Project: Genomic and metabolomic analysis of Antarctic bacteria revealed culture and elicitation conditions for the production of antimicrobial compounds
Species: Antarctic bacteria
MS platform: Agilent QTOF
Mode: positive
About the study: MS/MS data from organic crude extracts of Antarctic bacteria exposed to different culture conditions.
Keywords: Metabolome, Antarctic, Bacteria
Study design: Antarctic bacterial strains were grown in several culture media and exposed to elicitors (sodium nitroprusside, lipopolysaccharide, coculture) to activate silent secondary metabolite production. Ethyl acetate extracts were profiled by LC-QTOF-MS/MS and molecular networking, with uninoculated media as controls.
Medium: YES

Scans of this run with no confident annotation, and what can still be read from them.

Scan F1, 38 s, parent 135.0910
Major (over 50%): [51.0231 [C4H3+ (C4H8N2 lost)] / 65.0383 [C5H5+ (C3H6N2 lost)]]
Moderate (10 to 50%): [53.0377 [C4H5+ (C4H6N2 lost)] / 55.9342 / 63.0238 [C5H3+ (C3H8N2 lost)] / 64.0238 / 66.0416]
Minor (up to 10%): [53.9376 / 54.0316 / 56.0477 [C3H6N+ (C5H5N lost)] / 61.0072 / 62.0153 / 74.0167 / 76.0173 / 77.0344 / 79.0381 / 80.0487 [C5H6N+ (C3H5N lost)] / 80.9368 / 91.0519]
C8H11N2+; most likely C8H10N2 as [M+H]+. No structure assigned.
Chance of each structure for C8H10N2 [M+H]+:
8,9-diazatetracyclo[5.2.1.02,4.02,6]dec-8-ene, C1C2N=NC1C13CC1CC23 0.11
benzyl(methyl)diazene, CN=NCc1ccccc1 0.09
6-ethynyl-1,2-diazaspiro[2.5]oct-1-ene, C#CC1CCC2(CC1)N=N2 0.04
none of these 0.76

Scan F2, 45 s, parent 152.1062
Major (over 50%): [53.0379 [C4H5+ (C5H9NO lost)] / 65.0382 [C5H5+ (C4H9NO lost)] / 77.0368 [C6H5+ (C3H9NO lost)] / 79.0539 [C6H7+ (C3H7NO lost)] / 106.0633 [C7H8N+ (C2H6O lost)]]
Moderate (10 to 50%): [51.0215 [C4H3+] / 51.9387 / 63.0214 [C5H3+ (C4H11NO lost)] / 66.0440 / 74.0146 / 78.0331 [C5H4N+ (C4H10O lost)] / 80.0470 / 81.0675 / 91.0487 / 93.0557 / 94.0591 / 94.0714 / 104.0494 [C7H6N+ (C2H8O lost)] / 107.0654 / 110.0805 / 118.0571]
Minor (up to 10%): [109.0856]
C9H14NO+; most likely C9H13NO as [M+H]+. No structure assigned.

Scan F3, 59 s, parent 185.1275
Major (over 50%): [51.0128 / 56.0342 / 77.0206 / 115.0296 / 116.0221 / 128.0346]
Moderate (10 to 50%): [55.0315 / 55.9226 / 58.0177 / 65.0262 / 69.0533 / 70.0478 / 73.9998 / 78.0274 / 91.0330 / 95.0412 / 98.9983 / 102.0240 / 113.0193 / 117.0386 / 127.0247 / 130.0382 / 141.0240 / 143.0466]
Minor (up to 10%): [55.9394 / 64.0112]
Best ion formula, uncertain: C9H17N2O2+. A better scan would help confirm this. Much of the strong signal is not assigned to this ion.

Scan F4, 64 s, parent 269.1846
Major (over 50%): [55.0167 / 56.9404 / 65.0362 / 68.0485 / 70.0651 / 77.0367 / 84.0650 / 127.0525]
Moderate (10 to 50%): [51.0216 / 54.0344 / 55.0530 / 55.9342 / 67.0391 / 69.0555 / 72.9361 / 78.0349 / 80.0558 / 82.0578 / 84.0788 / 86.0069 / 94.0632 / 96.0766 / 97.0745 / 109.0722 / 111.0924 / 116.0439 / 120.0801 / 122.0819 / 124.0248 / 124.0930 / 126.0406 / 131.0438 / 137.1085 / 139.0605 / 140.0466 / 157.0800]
By mass alone: 137.1085 C8H13N2+, 111.0924 C6H11N2+, 70.0651 C4H8N+, 55.0530 C4H7+, 55.0167 C3H3O+, 54.0344 C3H4N+. Often a marker: 70.0651 (proline immonium); isomers are possible. Formula: undetermined. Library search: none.

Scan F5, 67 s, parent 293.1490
Major (over 50%): [131.0460 [C4H7N2O3+] / 132.0519 / 147.0764 [C5H11N2O3+]]
Moderate (10 to 50%): [55.0133 / 77.0294 / 91.0425 / 93.0596 / 103.0412 / 120.0674 / 128.0375]
Minor (up to 10%): [51.0166 / 53.0343 / 54.0231 / 56.0110 / 57.0254 / 69.0232 / 71.0065 / 79.0447 / 80.0407 / 82.0576 / 92.0446 / 95.0573 / 104.0405 / 105.0434 [C6H5N2+] / 107.0400 / 130.0476 / 133.0559 / 134.0638 / 142.0518 / 145.0593 [C5H9N2O3+] / 148.0758 [C9H10NO+] / 148.0920 / 159.0811 [C11H11O+] / 163.0347 / 171.0415 / 203.0484]
Ion formula C15H21N2O4+; adduct and structure open. A better scan would help confirm this.

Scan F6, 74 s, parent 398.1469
Major (over 50%): [134.0454]
Moderate (10 to 50%): [107.0339 / 109.0500 / 165.0212 / 182.0475]
Minor (up to 10%): [55.0168 [C3H3O+] / 55.0527 [C4H7+] / 67.0507 / 68.0492 [C4H6N+] / 70.0636 [C4H8N+] / 71.0095 / 73.0253 / 77.0399 [C6H5+] / 78.0331 [C5H4N+] / 80.0464 / 92.0220 / 104.0468 / 106.0630 / 108.0405 / 109.0604 [C2H9N2O3+] / 109.0755 [C6H9N2+] / 113.0260 / 135.0494 / 137.1071 [C8H13N2+] / 140.0430 / 149.9952 / 156.0805 [C11H10N+] / 158.0582 / 160.0758 [C10H10NO+] / 161.0658 [C4H9N4O3+] / 166.0649 / 167.0250 / 191.0409 [C4H7N4O5+] / 205.0517 / 232.0589 / 285.1010 [C11H17N4O3S+]]
C16H24N5O5S+; most likely C16H23N5O5S as [M+H]+. No structure assigned.
Chance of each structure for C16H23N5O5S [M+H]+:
2-Methylthioribosyl-trans-zeatin, CSc1nc(NCC=C(C)CO)c2ncn(C3OC(CO)C(O)C3O)c2n1 0.14
C=C(C)CC(O)Nc1nc(SC)nc2c1ncn2C1OC(CO)C(O)C1O 0.04
none of these 0.82

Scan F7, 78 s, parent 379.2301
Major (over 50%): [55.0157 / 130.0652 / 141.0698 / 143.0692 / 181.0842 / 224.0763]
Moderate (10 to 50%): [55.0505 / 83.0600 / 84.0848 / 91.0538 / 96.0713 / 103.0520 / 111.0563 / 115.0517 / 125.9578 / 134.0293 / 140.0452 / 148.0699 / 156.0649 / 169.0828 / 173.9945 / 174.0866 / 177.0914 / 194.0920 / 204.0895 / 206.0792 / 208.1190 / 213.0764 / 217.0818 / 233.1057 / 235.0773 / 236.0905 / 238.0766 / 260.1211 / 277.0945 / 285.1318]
By mass alone: 141.0698 C11H9+, 130.0652 C9H8N+, 111.0563 C5H7N2O+. Often a marker: 130.0652 (indole methylene); isomers are possible. Formula: undetermined. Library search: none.

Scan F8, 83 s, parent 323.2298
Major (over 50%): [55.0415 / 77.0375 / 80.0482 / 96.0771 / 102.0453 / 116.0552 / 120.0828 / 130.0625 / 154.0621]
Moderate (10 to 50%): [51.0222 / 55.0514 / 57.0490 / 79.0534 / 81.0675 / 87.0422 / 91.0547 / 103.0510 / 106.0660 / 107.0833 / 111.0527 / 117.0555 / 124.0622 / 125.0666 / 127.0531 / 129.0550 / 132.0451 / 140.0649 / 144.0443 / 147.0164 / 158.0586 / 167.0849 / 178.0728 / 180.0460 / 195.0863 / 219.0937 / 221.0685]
By mass alone: 91.0547 C7H7+, 87.0422 C4H7O2+. Often a marker: 91.0547 (benzyl or tropylium); isomers are possible. Formula: undetermined. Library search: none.

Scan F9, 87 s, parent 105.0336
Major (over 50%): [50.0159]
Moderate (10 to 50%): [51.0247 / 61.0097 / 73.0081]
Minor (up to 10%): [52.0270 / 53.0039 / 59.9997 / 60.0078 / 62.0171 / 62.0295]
Best ion formula, uncertain: C7H5O+. This ion alone may not settle the call.

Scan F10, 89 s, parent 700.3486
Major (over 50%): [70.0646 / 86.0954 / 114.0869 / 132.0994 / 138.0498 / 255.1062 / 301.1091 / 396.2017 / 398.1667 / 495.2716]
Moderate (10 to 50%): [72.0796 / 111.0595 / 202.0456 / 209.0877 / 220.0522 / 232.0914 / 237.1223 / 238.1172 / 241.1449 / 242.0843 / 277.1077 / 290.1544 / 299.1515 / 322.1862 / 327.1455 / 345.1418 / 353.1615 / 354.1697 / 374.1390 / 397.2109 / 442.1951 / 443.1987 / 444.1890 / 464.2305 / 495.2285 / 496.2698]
By mass alone: 86.0954 C5H12N+, 72.0796 C4H10N+, 70.0646 C4H8N+. Often a marker: 86.0954 (leucine or isoleucine immonium), 70.0646 (proline immonium); isomers are possible. Formula: undetermined. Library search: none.

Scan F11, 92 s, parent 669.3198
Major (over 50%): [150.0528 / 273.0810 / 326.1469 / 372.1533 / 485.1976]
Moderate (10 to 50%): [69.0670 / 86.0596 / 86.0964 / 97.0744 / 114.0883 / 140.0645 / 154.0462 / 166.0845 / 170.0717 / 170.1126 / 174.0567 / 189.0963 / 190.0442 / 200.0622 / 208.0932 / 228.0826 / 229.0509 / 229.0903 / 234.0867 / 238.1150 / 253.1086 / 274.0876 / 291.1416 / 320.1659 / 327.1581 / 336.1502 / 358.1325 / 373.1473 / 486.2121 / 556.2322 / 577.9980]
By mass alone: 86.0964 C5H12N+, 86.0596 C4H8NO+. Often a marker: 86.0964 (leucine or isoleucine immonium); isomers are possible. Formula: undetermined. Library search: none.

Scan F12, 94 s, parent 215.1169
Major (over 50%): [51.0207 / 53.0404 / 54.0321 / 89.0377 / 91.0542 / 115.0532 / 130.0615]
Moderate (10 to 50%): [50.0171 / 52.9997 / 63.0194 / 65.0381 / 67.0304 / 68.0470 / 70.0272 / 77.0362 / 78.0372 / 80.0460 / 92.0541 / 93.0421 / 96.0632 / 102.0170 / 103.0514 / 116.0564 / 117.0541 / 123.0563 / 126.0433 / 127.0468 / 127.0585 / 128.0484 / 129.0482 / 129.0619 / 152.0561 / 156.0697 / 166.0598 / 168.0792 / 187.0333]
C13H15N2O+; most likely C13H14N2O as [M+H]+. No structure assigned. Much of the strong signal is not assigned to this ion.

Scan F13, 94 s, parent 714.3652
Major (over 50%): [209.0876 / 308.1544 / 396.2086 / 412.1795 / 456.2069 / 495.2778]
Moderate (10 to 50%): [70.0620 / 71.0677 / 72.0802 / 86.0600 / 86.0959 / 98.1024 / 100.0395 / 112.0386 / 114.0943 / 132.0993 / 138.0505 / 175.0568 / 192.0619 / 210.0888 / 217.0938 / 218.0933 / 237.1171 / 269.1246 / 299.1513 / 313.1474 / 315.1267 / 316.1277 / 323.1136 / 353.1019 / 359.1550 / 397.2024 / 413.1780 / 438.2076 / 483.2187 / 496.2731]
By mass alone: 100.0395 C4H6NO2+, 86.0959 C5H12N+, 86.0600 C4H8NO+, 72.0802 C4H10N+. Often a marker: 86.0959 (leucine or isoleucine immonium); isomers are possible. Formula: undetermined. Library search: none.

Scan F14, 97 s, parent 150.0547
Major (over 50%): [51.0223 [C4H3+ (C4H5NO2 lost)]]
Moderate (10 to 50%): [50.0135 / 53.0402 / 57.9854 / 62.0153 / 66.0328 [C4H4N+ (C4H4O2 lost)] / 66.0431 / 68.9953 [C3HO2+ (C5H7N lost)] / 74.0130 / 77.0378 [C6H5+ (C2H3NO2 lost)] / 87.0229]
Minor (up to 10%): [52.0298 / 54.0419 / 58.9950 / 64.0273 / 65.0359 / 67.0402 / 76.0157 / 77.0162 / 79.0431]
C8H8NO2+; most likely C8H7NO2 as [M+H]+. No structure assigned.

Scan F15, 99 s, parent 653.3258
Major (over 50%): [273.0252 / 326.0762 / 372.0738 [C18H14NO8+]]
Moderate (10 to 50%): [70.0498 / 86.0756 / 91.0356 / 112.0122 / 112.0489 / 117.0448 [C7H5N2+] / 135.0293 / 136.0051 / 138.0230 / 139.0272 / 140.0397 / 150.0220 / 166.0481 / 177.0467 [C3H10N2NaO5+] / 177.0646 / 205.0557 / 209.0427 / 210.0502 / 223.0554 / 227.0296 / 233.0350 / 237.0740 / 241.0470 / 274.0279 / 290.0818 / 295.0402 / 320.0914 / 327.0812 / 334.0598 / 373.0765 / 469.1028 [C18H18N6NaO8+] / 470.1089 / 496.1263]
Tentatively Cc1ccc(C(=O)NC2C(=O)NC(C(C)C)C(=O)N3CCCC3C(=O)N(C)CC(=O)N(C)C(C(C)C)C(=O)OC2C)c(N)c1O or a related isomer (C31H46N6O8, [M+Na]+). A better scan would help confirm this.
Chance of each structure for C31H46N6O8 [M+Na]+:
Cc1ccc(C(=O)NC2C(=O)NC(C(C)C)C(=O)N3CCCC3C(=O)N(C)CC(=O)N(C)C(C(C)C)C(=O)OC2C)c(N)c1O 0.65
none of these 0.35

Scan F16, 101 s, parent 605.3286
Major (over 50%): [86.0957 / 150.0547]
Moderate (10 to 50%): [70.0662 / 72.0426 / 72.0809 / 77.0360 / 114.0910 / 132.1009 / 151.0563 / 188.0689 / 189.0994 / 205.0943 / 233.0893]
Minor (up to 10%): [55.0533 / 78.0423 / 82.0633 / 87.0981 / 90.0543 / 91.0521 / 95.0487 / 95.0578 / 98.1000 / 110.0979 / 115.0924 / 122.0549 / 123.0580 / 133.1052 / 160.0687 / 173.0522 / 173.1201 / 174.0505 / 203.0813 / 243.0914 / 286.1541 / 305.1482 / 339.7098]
By mass alone: 86.0957 C5H12N+, 72.0809 C4H10N+, 72.0426 C3H6NO+, 70.0662 C4H8N+, 55.0533 C4H7+. Often a marker: 86.0957 (leucine or isoleucine immonium); isomers are possible. Formula: undetermined. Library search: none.
